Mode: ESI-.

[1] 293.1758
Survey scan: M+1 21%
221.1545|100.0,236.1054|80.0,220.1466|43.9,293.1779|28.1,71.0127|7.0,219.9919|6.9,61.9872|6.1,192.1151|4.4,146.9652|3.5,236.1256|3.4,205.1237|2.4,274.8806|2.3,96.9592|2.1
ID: The ion is C17H25O4-. This scan alone may not settle the call. It comes off at 4.0 min. Energy setting: 35.

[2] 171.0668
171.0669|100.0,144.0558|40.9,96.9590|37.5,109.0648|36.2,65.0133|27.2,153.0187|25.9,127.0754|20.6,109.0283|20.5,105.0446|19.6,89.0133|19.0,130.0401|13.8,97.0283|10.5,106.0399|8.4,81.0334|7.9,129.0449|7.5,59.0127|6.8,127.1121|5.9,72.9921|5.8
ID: Mass differences fit HCN to 144.0558, CO2 to 127.0754. By mass alone: 130.0401 C7H4N3-, 129.0449 C8H5N2-, 127.0754 C7H11O2-, 109.0648 C7H9O-, 109.0283 C6H5O2-, 97.0283 C5H5O2-, 72.9921 C2HO3-, 59.0127 C2H3O2-. It comes off at 4.0 min. Energy setting: 35.

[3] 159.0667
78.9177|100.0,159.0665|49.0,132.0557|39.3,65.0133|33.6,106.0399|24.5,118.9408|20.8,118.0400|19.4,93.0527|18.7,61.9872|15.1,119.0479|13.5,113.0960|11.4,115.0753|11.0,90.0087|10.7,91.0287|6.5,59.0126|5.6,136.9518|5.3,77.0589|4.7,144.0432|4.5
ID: Best ion formula, uncertain: C8H7N4-. This scan alone may not settle the call. It comes off at 4.0 min. Energy setting: 35.

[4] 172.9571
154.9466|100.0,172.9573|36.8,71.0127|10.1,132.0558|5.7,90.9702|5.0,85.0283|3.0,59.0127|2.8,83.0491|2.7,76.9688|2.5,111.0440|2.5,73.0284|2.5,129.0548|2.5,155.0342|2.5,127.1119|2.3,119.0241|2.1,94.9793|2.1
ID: Not annotated. It comes off at 4.1 min. Energy setting: 35.

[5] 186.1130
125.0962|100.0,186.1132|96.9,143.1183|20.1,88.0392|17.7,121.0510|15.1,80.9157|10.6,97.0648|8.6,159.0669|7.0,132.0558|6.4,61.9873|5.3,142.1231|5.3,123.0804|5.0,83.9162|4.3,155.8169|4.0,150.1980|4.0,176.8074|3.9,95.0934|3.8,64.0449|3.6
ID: C9H16NO3-; most likely C9H17NO3 as [M-H]-. No structure assigned. It comes off at 4.1 min. Energy setting: 35.
Peaks:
186.1132 C9H16NO3- precursor
142.1231 C8H16NO- (loss of CO2)
125.0962 C8H13O- (loss of CH3NO2)
123.0804 C8H11O- (loss of CH5NO2)
97.0648 C6H9O- (loss of C3H7NO2)
88.0392 C3H6NO2- (loss of C6H10O)

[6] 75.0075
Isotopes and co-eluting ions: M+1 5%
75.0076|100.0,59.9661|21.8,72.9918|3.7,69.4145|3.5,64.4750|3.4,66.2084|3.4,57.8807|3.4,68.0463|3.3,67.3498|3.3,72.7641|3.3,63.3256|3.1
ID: Reads as inorganic or metal-containing ion. This scan alone may not settle the call. It comes off at 4.2 min. Energy setting: 35.

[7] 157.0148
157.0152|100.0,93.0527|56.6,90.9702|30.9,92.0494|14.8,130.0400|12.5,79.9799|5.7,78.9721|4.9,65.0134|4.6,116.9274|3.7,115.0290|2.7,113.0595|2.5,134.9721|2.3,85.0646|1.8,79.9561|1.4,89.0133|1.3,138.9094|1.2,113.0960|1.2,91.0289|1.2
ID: By mass alone: 92.0494 C6H6N-. The spectrum may be mixed. It comes off at 4.2 min. Energy setting: 35.

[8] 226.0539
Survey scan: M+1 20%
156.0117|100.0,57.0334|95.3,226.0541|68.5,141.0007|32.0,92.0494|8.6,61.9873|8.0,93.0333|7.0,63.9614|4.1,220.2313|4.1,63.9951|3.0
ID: By mass alone: 92.0494 C6H6N-, 57.0334 C3H5O-. It comes off at 4.2 min. Energy setting: 35.

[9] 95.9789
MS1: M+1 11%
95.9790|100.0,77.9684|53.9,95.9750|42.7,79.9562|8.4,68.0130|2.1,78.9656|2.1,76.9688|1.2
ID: Reads as inorganic or metal-containing ion. It comes off at 4.2 min. Energy setting: 35.

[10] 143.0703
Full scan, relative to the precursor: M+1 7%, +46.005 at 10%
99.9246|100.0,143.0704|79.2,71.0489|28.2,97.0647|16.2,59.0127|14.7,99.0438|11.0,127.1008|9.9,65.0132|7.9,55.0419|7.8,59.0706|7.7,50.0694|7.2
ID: Mass differences fit CH2O2 to 97.0647. By mass alone: 97.0647 C6H9O-, 59.0127 C2H3O2-. It comes off at 4.3 min. Energy setting: 35.

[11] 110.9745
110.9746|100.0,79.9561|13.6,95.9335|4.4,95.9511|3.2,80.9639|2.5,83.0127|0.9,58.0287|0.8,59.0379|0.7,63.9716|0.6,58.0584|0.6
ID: Reads as inorganic or metal-containing ion. It comes off at 4.3 min. Energy setting: 35.

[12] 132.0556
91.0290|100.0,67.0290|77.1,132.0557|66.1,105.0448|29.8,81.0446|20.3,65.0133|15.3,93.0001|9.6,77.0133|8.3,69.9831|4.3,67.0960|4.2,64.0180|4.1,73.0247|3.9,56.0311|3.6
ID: Mass differences fit HCN to 105.0448. By mass alone: 105.0448 C6H5N2-, 91.0290 C5H3N2-. It comes off at 4.4 min. Energy setting: 35.

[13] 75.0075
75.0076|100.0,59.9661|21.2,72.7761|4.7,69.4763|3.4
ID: Reads as inorganic or metal-containing ion. This scan alone may not settle the call. It comes off at 4.4 min. Energy setting: 35.

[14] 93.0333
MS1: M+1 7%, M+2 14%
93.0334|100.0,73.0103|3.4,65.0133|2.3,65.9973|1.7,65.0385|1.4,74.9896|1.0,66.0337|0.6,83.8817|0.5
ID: Mass differences fit CO to 65.0385. By mass alone: 65.0385 C5H5-. It comes off at 4.4 min. Energy setting: 35.

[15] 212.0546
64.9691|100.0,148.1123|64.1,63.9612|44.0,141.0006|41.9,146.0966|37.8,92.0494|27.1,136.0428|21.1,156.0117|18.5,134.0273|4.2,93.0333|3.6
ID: By mass alone: 92.0494 C6H6N-. The spectrum may be mixed. It comes off at 4.4 min. Energy setting: 35.

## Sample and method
Instrument: Q Exactive
Study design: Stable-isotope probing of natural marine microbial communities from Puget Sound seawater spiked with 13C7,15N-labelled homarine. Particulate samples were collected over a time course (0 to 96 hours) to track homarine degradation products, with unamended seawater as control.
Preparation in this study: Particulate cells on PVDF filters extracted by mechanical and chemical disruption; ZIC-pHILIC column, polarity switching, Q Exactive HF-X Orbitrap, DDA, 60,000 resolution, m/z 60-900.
Run details: treatment: 13C7,15N-labelled homarine; latitude and longitude as deposited: 48.15 N, 123.01 W; dose: 90 nM; setting: Puget Sound seawater, 8 m depth, summer; time: 24 hours; material: marine particulate matter on filter; method: HILIC negative mode DDA
Data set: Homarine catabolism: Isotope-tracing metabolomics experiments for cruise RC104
